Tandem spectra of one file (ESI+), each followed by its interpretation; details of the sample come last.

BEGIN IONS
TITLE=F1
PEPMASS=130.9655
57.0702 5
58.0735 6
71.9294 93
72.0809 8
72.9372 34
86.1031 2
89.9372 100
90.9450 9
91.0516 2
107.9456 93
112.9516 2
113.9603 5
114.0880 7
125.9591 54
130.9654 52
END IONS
Reads as inorganic or metal-containing ion. Eluted at 8.8 min.

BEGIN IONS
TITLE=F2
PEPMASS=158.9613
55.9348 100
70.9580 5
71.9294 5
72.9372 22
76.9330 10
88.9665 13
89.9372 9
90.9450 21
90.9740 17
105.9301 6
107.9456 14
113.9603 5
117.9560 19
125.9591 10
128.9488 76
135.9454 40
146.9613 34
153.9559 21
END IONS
Reads as inorganic or metal-containing ion. Eluted at 8.8 min.

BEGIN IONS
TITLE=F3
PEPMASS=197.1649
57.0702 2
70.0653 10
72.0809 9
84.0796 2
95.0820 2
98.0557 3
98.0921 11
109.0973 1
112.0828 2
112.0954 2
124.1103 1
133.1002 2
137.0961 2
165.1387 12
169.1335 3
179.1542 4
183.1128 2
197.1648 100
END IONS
Ion C11H21N2O+, likely [M+H]+ of C11H20N2O; structure open. Eluted at 8.8 min.

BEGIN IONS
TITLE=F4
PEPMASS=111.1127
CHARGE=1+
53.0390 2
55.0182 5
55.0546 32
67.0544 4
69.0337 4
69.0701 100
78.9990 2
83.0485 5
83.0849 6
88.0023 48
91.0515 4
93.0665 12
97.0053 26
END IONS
Unassigned. Eluted at 8.9 min.

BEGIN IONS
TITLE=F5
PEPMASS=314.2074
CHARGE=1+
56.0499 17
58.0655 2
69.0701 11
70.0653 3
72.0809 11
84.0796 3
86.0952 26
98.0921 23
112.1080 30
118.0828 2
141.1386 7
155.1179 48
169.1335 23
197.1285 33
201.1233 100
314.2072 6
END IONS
Tentative composition C15H28N3O4+. This spectrum alone may not be enough to confirm it. Eluted at 8.9 min.

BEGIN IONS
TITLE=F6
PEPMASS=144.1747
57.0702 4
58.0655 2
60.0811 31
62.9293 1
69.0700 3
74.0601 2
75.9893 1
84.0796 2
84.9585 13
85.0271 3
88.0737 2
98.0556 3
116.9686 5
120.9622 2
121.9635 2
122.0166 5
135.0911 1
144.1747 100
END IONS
Ion C9H22N+, likely [M+H]+ of C9H21N; structure open. Eluted at 8.9 min.
Peak formulas, by exact mass: 144.1747 = C9H22N+ precursor; 69.0700 = C5H9+; 60.0811 = C3H10N+; 58.0655 = C3H8N+; 57.0702 = C4H9+

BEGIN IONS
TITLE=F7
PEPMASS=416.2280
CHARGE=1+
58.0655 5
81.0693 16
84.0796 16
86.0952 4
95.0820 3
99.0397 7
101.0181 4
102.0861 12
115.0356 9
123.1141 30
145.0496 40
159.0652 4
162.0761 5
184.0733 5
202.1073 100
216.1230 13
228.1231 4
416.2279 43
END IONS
Tentative composition C20H34NO8+. A better scan would help confirm this. Eluted at 8.9 min.

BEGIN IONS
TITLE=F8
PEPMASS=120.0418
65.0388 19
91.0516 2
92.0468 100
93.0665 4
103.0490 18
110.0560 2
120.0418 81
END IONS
Tentative composition C5H7NNaO+. Eluted at 8.9 min.
Peak formulas, by exact mass: 120.0418 = C5H7NNaO+ precursor; 92.0468 = C4H7NNa+; 65.0388 = C5H5+

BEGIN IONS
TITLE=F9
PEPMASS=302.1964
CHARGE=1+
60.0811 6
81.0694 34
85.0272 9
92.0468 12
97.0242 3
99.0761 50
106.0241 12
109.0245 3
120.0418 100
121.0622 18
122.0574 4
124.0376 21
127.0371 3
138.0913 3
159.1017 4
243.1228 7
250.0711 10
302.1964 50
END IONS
Ion C15H28NO5+, likely [M+H]+ of C15H27NO5; structure open. A better scan would help confirm this. Eluted at 8.9 min.
Peak formulas, by exact mass: 302.1964 = C15H28NO5+ precursor; 124.0376 = C6H6NO2+; 85.0272 = C4H5O2+; 81.0694 = C6H9+; 60.0811 = C3H10N+
Structure candidates for C15H27NO5 [M+H]+, most likely first: 11% CC1CCCC(CC(=O)OC(CC(=O)[O-])C[N+](C)(C)C)O1 (in silico); 3% CCC1CCC(CC(=O)OC(CC(=O)[O-])C[N+](C)(C)C)O1 (in silico); 86% other

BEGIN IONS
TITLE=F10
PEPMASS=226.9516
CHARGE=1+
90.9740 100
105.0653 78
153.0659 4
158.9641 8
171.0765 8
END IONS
Probably not a sample metabolite as such: salt cluster ion, C3H3O6Na4+. A better scan would help confirm this. Eluted at 8.9 min.

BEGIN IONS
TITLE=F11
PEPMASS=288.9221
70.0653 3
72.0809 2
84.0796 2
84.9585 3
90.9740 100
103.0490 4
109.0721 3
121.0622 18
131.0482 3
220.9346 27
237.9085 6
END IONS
Reads as inorganic or metal-containing ion. Eluted at 8.9 min.

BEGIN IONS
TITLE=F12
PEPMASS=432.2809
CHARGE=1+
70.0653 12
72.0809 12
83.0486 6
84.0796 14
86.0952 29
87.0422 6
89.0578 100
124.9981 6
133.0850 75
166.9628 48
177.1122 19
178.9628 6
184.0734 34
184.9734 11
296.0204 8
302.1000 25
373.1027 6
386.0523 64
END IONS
By mass alone: 133.0850 C6H13O3+, 83.0486 C5H7O+. Eluted at 8.9 min.

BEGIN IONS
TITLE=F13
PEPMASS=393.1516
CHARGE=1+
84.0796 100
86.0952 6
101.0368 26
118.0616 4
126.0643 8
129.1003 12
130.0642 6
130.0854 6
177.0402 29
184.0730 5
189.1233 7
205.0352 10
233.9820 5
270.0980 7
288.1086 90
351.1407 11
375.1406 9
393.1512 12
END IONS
By mass alone: 130.0854 C6H12NO2+, 130.0642 C9H8N+. Eluted at 9.0 min.

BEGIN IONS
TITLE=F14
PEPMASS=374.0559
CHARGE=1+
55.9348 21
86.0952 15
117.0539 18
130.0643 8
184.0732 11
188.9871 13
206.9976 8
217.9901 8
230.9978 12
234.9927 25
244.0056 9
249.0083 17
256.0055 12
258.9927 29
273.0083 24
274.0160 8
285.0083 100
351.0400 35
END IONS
By mass alone: 130.0643 C9H8N+, 117.0539 C5H9O3+. Eluted at 9.0 min.

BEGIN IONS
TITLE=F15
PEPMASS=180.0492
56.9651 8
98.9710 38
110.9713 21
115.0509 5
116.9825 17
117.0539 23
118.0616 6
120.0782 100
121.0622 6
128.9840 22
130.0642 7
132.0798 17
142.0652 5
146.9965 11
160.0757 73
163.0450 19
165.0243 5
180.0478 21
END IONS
By mass alone: 117.0539 C5H9O3+. Eluted at 9.0 min.

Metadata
Organism or sample type: Caenorhabditis elegans
Instrument: Q Exactive HF
Method: positive ion mode
Material: worm body (endo-metabolome)
Genotype: cest-33 mutant
Dataset: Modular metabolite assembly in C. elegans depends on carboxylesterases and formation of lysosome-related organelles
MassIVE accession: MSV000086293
